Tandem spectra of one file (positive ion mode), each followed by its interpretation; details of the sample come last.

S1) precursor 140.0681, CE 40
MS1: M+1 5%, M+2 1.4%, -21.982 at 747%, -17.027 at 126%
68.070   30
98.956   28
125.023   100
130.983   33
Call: Best ion formula, uncertain: C5H11NNaO2+. Possibly formed in the source. Much of the strong signal is not assigned to this ion. Eluted at 138 s.

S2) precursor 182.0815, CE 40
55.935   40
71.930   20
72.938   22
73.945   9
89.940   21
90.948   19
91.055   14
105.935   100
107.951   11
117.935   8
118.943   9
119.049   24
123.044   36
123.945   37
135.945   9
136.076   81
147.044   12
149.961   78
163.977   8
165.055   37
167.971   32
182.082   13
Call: C9H12NO3+; most likely C9H11NO3 as [M+H]+. No structure assigned. Much of the strong signal is not assigned to this ion. The spectrum may be mixed. Eluted at 137 s.

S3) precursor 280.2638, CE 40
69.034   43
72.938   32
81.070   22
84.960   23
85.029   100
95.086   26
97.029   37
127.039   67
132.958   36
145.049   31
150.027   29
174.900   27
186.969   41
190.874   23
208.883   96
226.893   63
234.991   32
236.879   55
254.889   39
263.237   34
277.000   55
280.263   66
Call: Neutral losses: NH3 to 263.237. Small ions: 95.086 C7H11+, 81.070 C6H9+, 69.034 C4H5O+. Formula: undetermined. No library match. The spectrum may be mixed. Eluted at 137 s.

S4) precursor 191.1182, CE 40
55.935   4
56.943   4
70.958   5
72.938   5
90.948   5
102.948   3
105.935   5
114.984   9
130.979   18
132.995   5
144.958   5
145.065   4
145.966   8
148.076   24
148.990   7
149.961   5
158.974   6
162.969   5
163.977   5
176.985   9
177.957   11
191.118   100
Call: Reads as inorganic or metal-containing ion. Estimated probability 0.80. The spectrum may be mixed. Eluted at 137 s.

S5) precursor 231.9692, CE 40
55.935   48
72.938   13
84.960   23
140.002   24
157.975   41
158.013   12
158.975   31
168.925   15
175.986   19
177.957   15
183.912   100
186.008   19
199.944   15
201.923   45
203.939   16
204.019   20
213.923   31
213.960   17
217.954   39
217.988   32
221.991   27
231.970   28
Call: Reads as inorganic or metal-containing ion. Estimated probability 0.80. The spectrum may be mixed. Eluted at 138 s.

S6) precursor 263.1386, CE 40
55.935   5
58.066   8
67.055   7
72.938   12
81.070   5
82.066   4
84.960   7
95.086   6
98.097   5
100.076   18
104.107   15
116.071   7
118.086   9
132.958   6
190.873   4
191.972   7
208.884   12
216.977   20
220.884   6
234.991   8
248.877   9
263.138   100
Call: Small ions: 118.086 C5H12NO2+, 116.071 C5H10NO2+, 104.107 C5H14NO+, 100.076 C5H10NO+, 98.097 C6H12N+, 95.086 C7H11+, 82.066 C5H8N+, 81.070 C6H9+, 67.055 C5H7+, 58.066 C3H8N+. Commonly read as 104.107 (choline), though other structures fit. Formula: undetermined. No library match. The spectrum may be mixed. Eluted at 139 s.

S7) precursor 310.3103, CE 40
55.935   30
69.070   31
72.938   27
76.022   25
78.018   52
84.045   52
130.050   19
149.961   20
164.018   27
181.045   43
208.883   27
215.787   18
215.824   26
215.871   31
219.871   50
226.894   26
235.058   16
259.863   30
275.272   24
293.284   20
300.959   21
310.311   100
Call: Best ion formula, uncertain: C20H40NO+. The call may need more than this one scan. Much of the strong signal is not assigned to this ion. The spectrum may be mixed. Eluted at 137 s.

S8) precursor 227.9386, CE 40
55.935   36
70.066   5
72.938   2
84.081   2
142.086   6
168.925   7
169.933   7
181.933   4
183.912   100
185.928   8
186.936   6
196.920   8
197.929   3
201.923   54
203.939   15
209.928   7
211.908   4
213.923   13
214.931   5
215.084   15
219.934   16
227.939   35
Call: Reads as inorganic or metal-containing ion. Estimated probability 0.80. Eluted at 139 s.

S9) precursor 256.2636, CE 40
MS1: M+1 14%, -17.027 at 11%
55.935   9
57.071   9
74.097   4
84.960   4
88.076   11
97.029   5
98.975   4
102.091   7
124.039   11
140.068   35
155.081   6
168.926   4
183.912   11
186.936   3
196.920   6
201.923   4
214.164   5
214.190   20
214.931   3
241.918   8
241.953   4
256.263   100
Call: C16H34NO+; most likely C16H33NO as [M+H]+. No structure assigned. Eluted at 138 s.

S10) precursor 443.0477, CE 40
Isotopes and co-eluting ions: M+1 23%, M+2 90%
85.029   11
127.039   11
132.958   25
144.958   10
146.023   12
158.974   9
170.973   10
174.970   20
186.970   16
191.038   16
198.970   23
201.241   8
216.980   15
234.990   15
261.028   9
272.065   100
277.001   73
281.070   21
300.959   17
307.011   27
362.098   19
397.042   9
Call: Small ions: 127.039 C6H7O3+, 85.029 C4H5O2+. Formula: undetermined. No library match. Eluted at 138 s.

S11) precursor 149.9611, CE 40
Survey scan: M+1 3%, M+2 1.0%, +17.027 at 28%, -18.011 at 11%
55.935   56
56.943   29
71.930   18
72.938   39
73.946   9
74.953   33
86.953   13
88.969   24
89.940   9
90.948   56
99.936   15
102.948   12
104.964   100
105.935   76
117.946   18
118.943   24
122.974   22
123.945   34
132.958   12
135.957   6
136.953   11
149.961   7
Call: Reads as inorganic or metal-containing ion. Estimated probability 0.80. Eluted at 139 s.

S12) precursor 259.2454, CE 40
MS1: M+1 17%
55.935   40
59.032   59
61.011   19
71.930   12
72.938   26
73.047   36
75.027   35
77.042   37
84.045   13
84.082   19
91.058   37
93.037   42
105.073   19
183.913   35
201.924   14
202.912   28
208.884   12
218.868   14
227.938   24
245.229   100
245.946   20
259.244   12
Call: Formula: undetermined. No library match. Eluted at 138 s.

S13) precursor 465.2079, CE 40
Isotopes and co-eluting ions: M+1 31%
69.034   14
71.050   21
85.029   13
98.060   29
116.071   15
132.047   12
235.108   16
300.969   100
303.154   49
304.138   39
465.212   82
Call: Small ions: 116.071 C5H10NO2+, 98.060 C5H8NO+, 85.029 C4H5O2+, 71.050 C4H7O+, 69.034 C4H5O+. Formula: undetermined. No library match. Eluted at 138 s.

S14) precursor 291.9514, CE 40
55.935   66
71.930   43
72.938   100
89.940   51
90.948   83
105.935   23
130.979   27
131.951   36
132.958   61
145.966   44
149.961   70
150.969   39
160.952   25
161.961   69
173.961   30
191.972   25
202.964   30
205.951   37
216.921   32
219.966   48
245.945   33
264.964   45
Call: Reads as inorganic or metal-containing ion. Estimated probability 0.80. Eluted at 138 s.

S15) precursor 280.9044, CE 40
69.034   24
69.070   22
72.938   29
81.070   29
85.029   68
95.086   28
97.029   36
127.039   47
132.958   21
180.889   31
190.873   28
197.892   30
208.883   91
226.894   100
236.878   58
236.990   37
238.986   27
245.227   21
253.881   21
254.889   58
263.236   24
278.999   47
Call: Small ions: 69.070 C5H9+, 69.034 C4H5O+. Formula: undetermined. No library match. The spectrum may be mixed. Eluted at 137 s.

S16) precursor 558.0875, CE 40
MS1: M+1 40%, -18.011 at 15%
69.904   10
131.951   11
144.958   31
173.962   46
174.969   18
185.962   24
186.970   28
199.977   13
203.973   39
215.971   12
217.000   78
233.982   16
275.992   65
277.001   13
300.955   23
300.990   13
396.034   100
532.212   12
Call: Reads as inorganic or metal-containing ion. Estimated probability 0.80. Eluted at 138 s.

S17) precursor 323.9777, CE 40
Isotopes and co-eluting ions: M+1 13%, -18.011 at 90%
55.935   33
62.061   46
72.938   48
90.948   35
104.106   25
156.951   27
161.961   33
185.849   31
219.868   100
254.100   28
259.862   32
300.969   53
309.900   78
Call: Reads as inorganic or metal-containing ion. Estimated probability 0.65. Eluted at 137 s.

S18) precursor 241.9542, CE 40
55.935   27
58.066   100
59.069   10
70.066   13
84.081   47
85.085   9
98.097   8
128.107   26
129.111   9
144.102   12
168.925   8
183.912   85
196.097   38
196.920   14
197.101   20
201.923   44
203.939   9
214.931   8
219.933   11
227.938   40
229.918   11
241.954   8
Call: Probably not a sample metabolite as such: iron adduct ion, FeC4H10O6S+. Estimated probability 0.90. The spectrum may be mixed. Eluted at 138 s.

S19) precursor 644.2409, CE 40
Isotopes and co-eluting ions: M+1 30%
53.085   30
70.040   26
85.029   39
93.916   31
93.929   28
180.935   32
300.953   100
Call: Best ion formula, uncertain: C25H42NO18+. This scan alone may not settle the call. Eluted at 139 s.

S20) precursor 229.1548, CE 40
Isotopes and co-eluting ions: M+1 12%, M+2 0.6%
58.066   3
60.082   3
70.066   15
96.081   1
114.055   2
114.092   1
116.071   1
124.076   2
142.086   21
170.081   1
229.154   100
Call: Likely Tmap, CC(C(=O)N1CCCC1C(=O)[O-])[N+](C)(C)C (C11H21N2O3, [M]+). Estimated probability 0.71. Eluted at 137 s.
Peak assignments: 229.154 C11H21N2O3+ (precursor) | 170.081 C8H12NO3+ loss of C3H9N | 142.086 C7H12NO2+ loss of C4H9NO | 124.076 C7H10NO+ loss of C4H11NO2 | 114.092 C6H12NO+ loss of C5H9NO2 | 114.055 C5H8NO2+ loss of C6H13NO | 70.066 C4H8N+ pyrrolinium (proline/pyrrolidine immonium) | 60.082 C3H10N+ protonated trimethylamine | 58.066 C3H8N+ loss of C8H13NO3
Candidates for C11H20N2O3 [M]+, with the chance of each: Tmap, CC(C(=O)N1CCCC1C(=O)[O-])[N+](C)(C)C, p=71% | not listed, p=29%

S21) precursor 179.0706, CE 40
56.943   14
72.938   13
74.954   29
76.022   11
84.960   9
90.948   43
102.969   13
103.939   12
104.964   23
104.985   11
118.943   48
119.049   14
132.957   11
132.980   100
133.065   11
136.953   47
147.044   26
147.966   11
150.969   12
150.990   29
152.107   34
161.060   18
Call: Formula: undetermined. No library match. The spectrum may be mixed. Eluted at 139 s.

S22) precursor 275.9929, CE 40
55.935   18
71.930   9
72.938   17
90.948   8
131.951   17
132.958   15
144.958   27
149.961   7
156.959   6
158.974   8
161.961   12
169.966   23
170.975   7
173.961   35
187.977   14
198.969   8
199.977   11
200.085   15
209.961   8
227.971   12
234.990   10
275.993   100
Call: Reads as inorganic or metal-containing ion. Estimated probability 0.80. Eluted at 139 s.

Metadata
Source: Triticum aestivum
MS platform: Thermo Q Exactive HF-X Orbitrap
Material: grain
Strain: Zhengmai 7698
Extract: 80% methanol
Method: positive polarity, C18
Sample: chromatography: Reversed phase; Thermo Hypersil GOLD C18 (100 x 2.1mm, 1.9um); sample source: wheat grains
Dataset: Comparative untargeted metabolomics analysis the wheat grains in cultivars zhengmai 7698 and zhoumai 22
